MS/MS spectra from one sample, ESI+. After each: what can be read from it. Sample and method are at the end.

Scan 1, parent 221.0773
105.0349 10 C7H5O+
111.0408 7 C4H8NaO2+
165.0871 8 C8H14NaO2+ (C2O2 lost)
203.0916 13
205.1078 7
221.0760 100 precursor
Assignment: Best ion formula, uncertain: C10H14NaO4+. RT = 132 s

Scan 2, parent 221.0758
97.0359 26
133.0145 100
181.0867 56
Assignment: The ion is C10H14NaO4+. Another ion of the same compound would help confirm this. RT = 135 s

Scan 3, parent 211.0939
95.0465 7
105.0328 14 C7H5O+
135.0758 7
149.0298 12
149.0579 100 C9H9O2+ (C2H6O2 lost)
150.0606 10
163.0698 10
169.1204 14
197.0170 7
211.0961 40 precursor
Assignment: Tentatively 2-(2-Hydroxyethoxy)ethyl benzoate, O=C(OCCOCCO)c1ccccc1 (C11H14O4, [M+H]+). Likely class: Benzene and substituted derivatives. This scan alone may not settle the call. RT = 136 s.
Ranked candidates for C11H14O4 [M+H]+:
- 2-(2-Hydroxyethoxy)ethyl benzoate, O=C(OCCOCCO)c1ccccc1 0.70
- not listed 0.30

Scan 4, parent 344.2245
105.0352 11 C7H5O+
133.0862 15 C6H13O3+
163.0739 96 C10H11O2+
164.0779 9
177.1162 10
221.1316 5
239.1474 6 C10H23O6+
306.0053 5
327.1972 100
328.1980 15
Assignment: Best ion formula, uncertain: C14H34NO8+. This scan alone may not settle the call. RT = 136 s

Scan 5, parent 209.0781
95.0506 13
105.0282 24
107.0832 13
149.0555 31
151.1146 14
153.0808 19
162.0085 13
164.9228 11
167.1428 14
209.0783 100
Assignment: Best ion formula, uncertain: C11H13O4+. This scan alone may not settle the call. Some main peaks are unassigned, so the spectrum may be mixed. RT = 140 s

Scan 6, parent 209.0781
95.0841 6
105.0394 6
107.0546 3
139.0836 4
149.0327 7
149.0580 22 C7H10NaO2+ (C2H4O2 lost)
177.0506 4 C8H10NaO3+ (CH4O lost)
178.9757 4
204.0052 4
209.0797 100 precursor
Assignment: Likely formula C9H14O4 ([M+Na]+, ion C9H14NaO4+). Another ion of the same compound would help confirm this. RT = 144 s

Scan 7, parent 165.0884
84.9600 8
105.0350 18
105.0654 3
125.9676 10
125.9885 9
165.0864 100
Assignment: Best ion formula, uncertain: C8H14NaO2+. Another ion of the same compound would help confirm this. RT = 145 s

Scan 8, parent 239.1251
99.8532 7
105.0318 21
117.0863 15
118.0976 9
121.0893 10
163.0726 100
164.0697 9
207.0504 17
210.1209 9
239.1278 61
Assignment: Best ion formula, uncertain: C13H19O4+. This scan alone may not settle the call. RT = 147 s

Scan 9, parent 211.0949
99.0315 8
105.0308 46
106.0392 13
109.0884 8
148.9676 11
149.0586 100 C9H9O2+ (piece *CCOC(=O)c1ccccc1)
150.0488 8
153.0977 9
195.1014 8
211.0980 24 precursor
Assignment: Likely 2-(2-Hydroxyethoxy)ethyl benzoate, O=C(OCCOCCO)c1ccccc1 (C11H14O4, [M+H]+). Likely class: Benzene and substituted derivatives. This scan alone may not settle the call. RT = 147 s.
Ranked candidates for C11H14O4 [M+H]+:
- 2-(2-Hydroxyethoxy)ethyl benzoate, O=C(OCCOCCO)c1ccccc1 0.76
- not listed 0.24

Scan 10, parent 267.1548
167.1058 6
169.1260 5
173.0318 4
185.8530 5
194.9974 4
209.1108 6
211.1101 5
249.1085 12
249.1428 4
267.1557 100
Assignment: Best ion formula, uncertain: C15H23O4+. This scan alone may not settle the call. RT = 148 s

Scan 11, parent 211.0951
105.0039 10
105.0339 30 C7H5O+ benzoyl
123.1116 8
139.0038 8
149.0263 14
149.0610 100 C9H9O2+ (piece *CCOC(=O)c1ccccc1)
150.0663 7
160.9872 7
162.0067 8
195.1302 9
Assignment: Likely 2-(2-Hydroxyethoxy)ethyl benzoate, O=C(OCCOCCO)c1ccccc1 (C11H14O4, [M+H]+). This scan alone may not settle the call. RT = 149 s.
Ranked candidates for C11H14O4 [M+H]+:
- 2-(2-Hydroxyethoxy)ethyl benzoate, O=C(OCCOCCO)c1ccccc1 0.71
- not listed 0.29

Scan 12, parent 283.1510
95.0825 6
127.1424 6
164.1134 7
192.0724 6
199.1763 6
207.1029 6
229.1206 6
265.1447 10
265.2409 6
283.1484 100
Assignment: Losses from the precursor: 3 H2O to 229.1206. RT = 152 s

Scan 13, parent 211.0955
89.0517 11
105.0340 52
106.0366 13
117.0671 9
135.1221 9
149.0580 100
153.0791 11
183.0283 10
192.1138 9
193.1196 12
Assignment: Ranked ion formulas (unconfirmed): C11H15O4+ (31% of fragment height). RT = 153 s

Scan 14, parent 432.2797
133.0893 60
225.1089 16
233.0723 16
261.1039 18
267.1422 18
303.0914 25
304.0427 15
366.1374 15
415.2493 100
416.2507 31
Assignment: The ion is C18H42NO10+. This scan alone may not settle the call. RT = 155 s

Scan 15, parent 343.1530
105.0050 10
105.0343 11 C7H5O+
147.0724 4
157.0786 7
157.0941 7
163.0484 13
163.0764 100 C10H11O2+
164.0799 8
214.0551 4
341.1809 8
Assignment: [M+H]+ of C20H22O5; probably Di(propylene glycol) dibenzoate, CC(COCC(C)OC(=O)c1ccccc1)OC(=O)c1ccccc1 or a near isomer. This scan alone may not settle the call. RT = 157 s.
Ranked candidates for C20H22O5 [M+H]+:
- Di(propylene glycol) dibenzoate, CC(COCC(C)OC(=O)c1ccccc1)OC(=O)c1ccccc1 0.42
- 3-(3-benzoyloxypropoxy)propyl benzoate, O=C(OCCCOCCCOC(=O)c1ccccc1)c1ccccc1 0.06
- 2-(2-benzoyloxypropoxy)propyl benzoate, CC(COC(=O)c1ccccc1)OCC(C)OC(=O)c1ccccc1 0.06
- not listed 0.46

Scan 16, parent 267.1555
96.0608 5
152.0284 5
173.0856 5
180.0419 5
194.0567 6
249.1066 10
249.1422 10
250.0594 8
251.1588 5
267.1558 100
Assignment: Best ion formula, uncertain: C15H23O4+. This scan alone may not settle the call. RT = 158 s

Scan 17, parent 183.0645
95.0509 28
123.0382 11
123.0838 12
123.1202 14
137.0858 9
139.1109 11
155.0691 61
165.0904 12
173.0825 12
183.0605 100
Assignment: Ranked ion formulas (unconfirmed): C9H11O4+ (27% of fragment height). Losses from the precursor: CO to 155.0691. RT = 159 s

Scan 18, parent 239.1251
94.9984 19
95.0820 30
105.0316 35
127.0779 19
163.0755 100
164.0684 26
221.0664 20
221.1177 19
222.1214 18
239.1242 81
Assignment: Ranked ion formulas (unconfirmed): C13H19O4+ (35% of fragment height). RT = 159 s

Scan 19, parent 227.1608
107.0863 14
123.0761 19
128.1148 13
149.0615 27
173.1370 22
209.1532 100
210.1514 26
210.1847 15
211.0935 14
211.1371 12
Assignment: Best ion formula, uncertain: C13H23O3+. This scan alone may not settle the call. Some main peaks are unassigned, so the spectrum may be mixed. RT = 160 s

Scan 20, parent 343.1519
105.0293 20
106.0372 7
123.0917 7
163.0742 100 C10H11O2+
164.0793 13
199.0690 7
211.0746 8 C14H11O2+
266.1466 6
341.1441 8
343.1491 11
Assignment: Tentatively Di(propylene glycol) dibenzoate, CC(COCC(C)OC(=O)c1ccccc1)OC(=O)c1ccccc1 (C20H22O5, [M+H]+). RT = 161 s.
Ranked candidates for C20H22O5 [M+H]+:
- Di(propylene glycol) dibenzoate, CC(COCC(C)OC(=O)c1ccccc1)OC(=O)c1ccccc1 0.52
- 2-(2-benzoyloxypropoxy)propyl benzoate, CC(COC(=O)c1ccccc1)OCC(C)OC(=O)c1ccccc1 0.08
- not listed 0.40

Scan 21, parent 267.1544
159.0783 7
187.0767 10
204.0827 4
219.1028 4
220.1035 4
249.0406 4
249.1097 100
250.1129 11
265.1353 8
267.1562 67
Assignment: Best ion formula, uncertain: C13H24NaO4+. This scan alone may not settle the call. Some main peaks are unassigned, so the spectrum may be mixed. RT = 161 s

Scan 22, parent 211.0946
105.0341 31 C7H5O+
117.0928 6
135.0801 13 C9H11O+ (C2H4O3 lost)
142.0822 8
148.9658 6
149.0588 100 C9H9O2+ (C2H6O2 lost)
150.0743 8
161.9941 10
193.0813 7
202.0905 11
Assignment: Best ion formula, uncertain: C11H15O4+. RT = 162 s.
Ranked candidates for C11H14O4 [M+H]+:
- 2-(2-Hydroxyethoxy)ethyl benzoate, O=C(OCCOCCO)c1ccccc1 0.46
- not listed 0.54

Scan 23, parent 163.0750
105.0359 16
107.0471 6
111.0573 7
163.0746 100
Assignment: Best ion formula, uncertain: C10H11O2+. Possibly formed in the source. RT = 163 s

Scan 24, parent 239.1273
95.0471 10
105.0376 51
117.0925 17 C6H13O2+
123.0777 12
139.1035 9
163.0746 100 C10H11O2+ (C3H8O2 lost)
165.0818 11
205.1260 16
234.0963 9
239.1235 35
Assignment: Likely formula C13H18O4 ([M+H]+, ion C13H19O4+). This scan alone may not settle the call. RT = 164 s.
Ranked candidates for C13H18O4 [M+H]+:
- 1-(2-hydroxypropoxy)propan-2-yl benzoate, CC(O)COCC(C)OC(=O)c1ccccc1 0.30
- 3-(3-hydroxypropoxy)propyl benzoate, O=C(OCCCOCCCO)c1ccccc1 0.11
- 2-(2-hydroxypropoxy)propyl benzoate, CC(O)COC(C)COC(=O)c1ccccc1 0.05
- 1-(1-hydroxypropan-2-yloxy)propan-2-yl benzoate, CC(CO)OCC(C)OC(=O)c1ccccc1 0.05
- 2-(1-hydroxypropan-2-yloxy)propyl benzoate, CC(CO)OC(C)COC(=O)c1ccccc1 0.03
- not listed 0.46

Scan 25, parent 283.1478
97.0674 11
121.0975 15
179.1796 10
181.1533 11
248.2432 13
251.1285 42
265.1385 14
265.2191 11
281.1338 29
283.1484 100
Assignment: Losses from the precursor: H2O to 265.1385, C6H10O5 to 121.0975. RT = 165 s

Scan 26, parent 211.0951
105.0320 24 C7H5O+ benzoyl
125.9913 5
149.0202 8
149.0594 100 C9H9O2+ (piece *CCOC(=O)c1ccccc1)
150.0621 24
151.0692 7
165.1293 8
167.0701 11 C9H11O3+ (C2H4O lost)
178.9975 6
193.0589 9
Assignment: Likely 2-(2-Hydroxyethoxy)ethyl benzoate, O=C(OCCOCCO)c1ccccc1 (C11H14O4, [M+H]+). Likely class: Benzene and substituted derivatives. This scan alone may not settle the call. RT = 166 s.
Ranked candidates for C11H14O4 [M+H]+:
- 2-(2-Hydroxyethoxy)ethyl benzoate, O=C(OCCOCCO)c1ccccc1 0.76
- not listed 0.24

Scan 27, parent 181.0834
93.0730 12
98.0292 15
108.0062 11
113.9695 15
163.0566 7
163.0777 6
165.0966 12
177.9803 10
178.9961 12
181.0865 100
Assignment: Best ion formula, uncertain: C10H13O3+. This scan alone may not settle the call. RT = 166 s

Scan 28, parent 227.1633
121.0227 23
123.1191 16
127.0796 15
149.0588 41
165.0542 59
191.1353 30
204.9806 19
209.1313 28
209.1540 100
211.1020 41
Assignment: Best ion formula, uncertain: C13H23O3+. Some main peaks are unassigned, so the spectrum may be mixed. RT = 166 s

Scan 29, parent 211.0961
99.0432 5 C5H7O2+
105.0342 20 C7H5O+ benzoyl
149.0587 100 C9H9O2+ (piece *CCOC(=O)c1ccccc1)
150.0575 4
151.0634 4
165.1291 6
175.1066 5
193.1203 8
197.0110 5
211.0941 14 precursor
Assignment: Likely 2-(2-Hydroxyethoxy)ethyl benzoate, O=C(OCCOCCO)c1ccccc1 (C11H14O4, [M+H]+). This scan alone may not settle the call. RT = 167 s.
Ranked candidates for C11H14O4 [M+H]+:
- 2-(2-Hydroxyethoxy)ethyl benzoate, O=C(OCCOCCO)c1ccccc1 0.77
- not listed 0.23

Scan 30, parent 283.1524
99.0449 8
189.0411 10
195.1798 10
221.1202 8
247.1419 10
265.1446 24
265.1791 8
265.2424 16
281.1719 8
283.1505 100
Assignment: Losses from the precursor: H2O to 265.1446. RT = 167 s

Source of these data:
Source given for the study: environmental samples
Mass spectrometer: maXis
Run details: method: reverse phase C18, positive ESI, maXis II; setting: semi-arid steppe facility; material: soil swab near human cadaver; treatment: cadaver decomposition
Data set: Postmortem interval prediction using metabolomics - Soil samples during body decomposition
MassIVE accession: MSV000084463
